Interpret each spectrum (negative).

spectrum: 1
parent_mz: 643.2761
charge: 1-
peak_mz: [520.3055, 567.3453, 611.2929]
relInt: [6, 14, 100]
Ion formula probably C34H43O12-. A better scan would help confirm this. Much of the strong signal is not assigned to this ion. Observed at 60.0 min. Collision energy 35.

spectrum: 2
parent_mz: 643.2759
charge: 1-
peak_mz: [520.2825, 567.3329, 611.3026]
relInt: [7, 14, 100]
Ion formula probably C34H43O12-. A better scan would help confirm this. Much of the strong signal is not assigned to this ion. Observed at 60.0 min. Collision energy 35.

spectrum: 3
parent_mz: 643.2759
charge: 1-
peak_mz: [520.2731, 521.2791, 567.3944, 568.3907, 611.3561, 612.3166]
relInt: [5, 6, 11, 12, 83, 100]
Ion formula probably C34H43O12-. A better scan would help confirm this. Much of the strong signal is not assigned to this ion. Observed at 60.0 min. Collision energy 35.

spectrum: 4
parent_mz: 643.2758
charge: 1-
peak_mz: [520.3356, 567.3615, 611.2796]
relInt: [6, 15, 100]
Ion formula probably C34H43O12-. A better scan would help confirm this. Much of the strong signal is not assigned to this ion. Observed at 60.1 min. Collision energy 35.

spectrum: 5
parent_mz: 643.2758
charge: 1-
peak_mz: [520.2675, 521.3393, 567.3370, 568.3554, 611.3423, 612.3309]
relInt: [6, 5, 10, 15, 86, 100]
Ion formula probably C34H43O12-. A better scan would help confirm this. Much of the strong signal is not assigned to this ion. Observed at 60.1 min. Collision energy 35.

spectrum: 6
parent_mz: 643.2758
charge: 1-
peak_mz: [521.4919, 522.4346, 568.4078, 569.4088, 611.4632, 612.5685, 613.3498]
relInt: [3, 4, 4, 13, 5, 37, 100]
Ion formula probably C34H43O12-. A better scan would help confirm this. Much of the strong signal is not assigned to this ion. Observed at 60.1 min. Collision energy 35.

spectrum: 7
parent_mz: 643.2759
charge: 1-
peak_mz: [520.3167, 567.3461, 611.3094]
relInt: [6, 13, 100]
Ion formula probably C34H43O12-. A better scan would help confirm this. Much of the strong signal is not assigned to this ion. Observed at 60.1 min. Collision energy 35.

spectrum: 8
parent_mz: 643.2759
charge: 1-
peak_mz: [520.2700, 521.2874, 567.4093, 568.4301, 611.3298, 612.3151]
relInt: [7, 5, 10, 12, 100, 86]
Ion formula probably C34H43O12-. A better scan would help confirm this. Much of the strong signal is not assigned to this ion. Observed at 60.1 min. Collision energy 35.

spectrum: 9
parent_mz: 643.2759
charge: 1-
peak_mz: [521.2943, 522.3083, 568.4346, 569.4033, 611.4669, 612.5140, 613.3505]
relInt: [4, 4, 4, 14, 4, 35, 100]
Ion formula probably C34H43O12-. A better scan would help confirm this. Much of the strong signal is not assigned to this ion. Observed at 60.1 min. Collision energy 35.

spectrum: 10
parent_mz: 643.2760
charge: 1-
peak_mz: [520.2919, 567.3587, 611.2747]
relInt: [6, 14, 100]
Ion formula probably C34H43O12-. A better scan would help confirm this. Much of the strong signal is not assigned to this ion. Observed at 60.1 min. Collision energy 35.

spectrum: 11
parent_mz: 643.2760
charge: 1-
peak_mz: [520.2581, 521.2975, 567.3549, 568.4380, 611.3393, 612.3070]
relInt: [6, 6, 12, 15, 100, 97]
Ion formula probably C34H43O12-. A better scan would help confirm this. Much of the strong signal is not assigned to this ion. Observed at 60.1 min. Collision energy 35.

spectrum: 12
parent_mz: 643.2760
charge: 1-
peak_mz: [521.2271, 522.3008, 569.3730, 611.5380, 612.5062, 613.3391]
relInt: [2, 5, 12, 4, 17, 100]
Ion formula probably C34H43O12-. A better scan would help confirm this. Much of the strong signal is not assigned to this ion. Observed at 60.1 min. Collision energy 35.

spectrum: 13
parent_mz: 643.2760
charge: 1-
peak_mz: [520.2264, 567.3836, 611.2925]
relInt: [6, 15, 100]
Ion formula probably C35H39N4O8-. A better scan would help confirm this. Observed at 60.2 min. Collision energy 35.

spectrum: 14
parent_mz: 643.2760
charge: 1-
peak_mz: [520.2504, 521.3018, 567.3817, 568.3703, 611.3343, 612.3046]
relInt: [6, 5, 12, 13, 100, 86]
Ion formula probably C35H39N4O8-. A better scan would help confirm this. Much of the strong signal is not assigned to this ion. Observed at 60.2 min. Collision energy 35.

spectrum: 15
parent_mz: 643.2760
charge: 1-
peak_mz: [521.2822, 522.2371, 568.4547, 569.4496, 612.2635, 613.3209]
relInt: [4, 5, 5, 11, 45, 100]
Ion formula probably C34H43O12-. A better scan would help confirm this. Much of the strong signal is not assigned to this ion. Observed at 60.2 min. Collision energy 35.

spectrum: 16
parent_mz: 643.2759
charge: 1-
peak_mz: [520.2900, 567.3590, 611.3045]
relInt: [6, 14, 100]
Ion formula probably C35H39N4O8-. A better scan would help confirm this. Much of the strong signal is not assigned to this ion. Observed at 60.2 min. Collision energy 35.

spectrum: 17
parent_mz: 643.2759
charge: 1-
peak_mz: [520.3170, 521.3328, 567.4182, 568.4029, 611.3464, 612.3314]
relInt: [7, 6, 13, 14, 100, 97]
Ion formula probably C35H39N4O8-. A better scan would help confirm this. Much of the strong signal is not assigned to this ion. Observed at 60.2 min. Collision energy 35.

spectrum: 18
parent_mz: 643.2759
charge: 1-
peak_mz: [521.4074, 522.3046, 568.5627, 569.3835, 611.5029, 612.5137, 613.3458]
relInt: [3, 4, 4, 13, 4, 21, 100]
Ion formula probably C35H39N4O8-. A better scan would help confirm this. Much of the strong signal is not assigned to this ion. Observed at 60.2 min. Collision energy 35.

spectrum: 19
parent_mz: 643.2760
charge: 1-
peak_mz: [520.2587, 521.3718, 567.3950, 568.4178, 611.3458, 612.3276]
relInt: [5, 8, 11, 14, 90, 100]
Ion formula probably C35H39N4O8-. A better scan would help confirm this. Much of the strong signal is not assigned to this ion. Observed at 60.2 min. Collision energy 35.

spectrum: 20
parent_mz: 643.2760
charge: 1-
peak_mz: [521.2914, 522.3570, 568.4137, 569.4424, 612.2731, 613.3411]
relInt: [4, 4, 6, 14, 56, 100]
Ion formula probably C35H39N4O8-. A better scan would help confirm this. Much of the strong signal is not assigned to this ion. Observed at 60.2 min. Collision energy 35.

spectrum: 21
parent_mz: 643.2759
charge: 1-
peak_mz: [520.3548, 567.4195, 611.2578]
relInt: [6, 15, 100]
Ion formula probably C34H43O12-. A better scan would help confirm this. Much of the strong signal is not assigned to this ion. Observed at 60.3 min. Collision energy 35.

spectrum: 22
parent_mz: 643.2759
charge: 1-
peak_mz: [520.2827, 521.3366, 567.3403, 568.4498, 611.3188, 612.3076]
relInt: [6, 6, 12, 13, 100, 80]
Ion formula probably C35H39N4O8-. A better scan would help confirm this. Much of the strong signal is not assigned to this ion. Observed at 60.3 min. Collision energy 35.

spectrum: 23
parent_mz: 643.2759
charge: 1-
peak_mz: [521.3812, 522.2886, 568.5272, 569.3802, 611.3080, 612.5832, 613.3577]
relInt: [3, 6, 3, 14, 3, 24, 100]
Ion formula probably C34H43O12-. Much of the strong signal is not assigned to this ion. Observed at 60.3 min. Collision energy 35.

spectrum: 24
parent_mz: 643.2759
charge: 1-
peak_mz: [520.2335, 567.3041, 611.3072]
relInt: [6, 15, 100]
Ion formula probably C35H39N4O8-. A better scan would help confirm this. Much of the strong signal is not assigned to this ion. Observed at 60.3 min. Collision energy 35.

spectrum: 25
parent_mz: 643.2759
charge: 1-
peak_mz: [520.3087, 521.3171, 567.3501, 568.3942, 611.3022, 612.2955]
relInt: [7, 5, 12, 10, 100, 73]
Ion formula probably C35H39N4O8-. A better scan would help confirm this. Much of the strong signal is not assigned to this ion. Observed at 60.3 min. Collision energy 35.

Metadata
Listed for the study as a whole: Petroselinum crispum, blank sample
Instrument: LTQ-FT (Thermo Fisher Scientific)
This injection: treatment: cultivation shelf grown; tissue: shoot; cultivar: Paramount
Project: LC-MS analysis of parsley
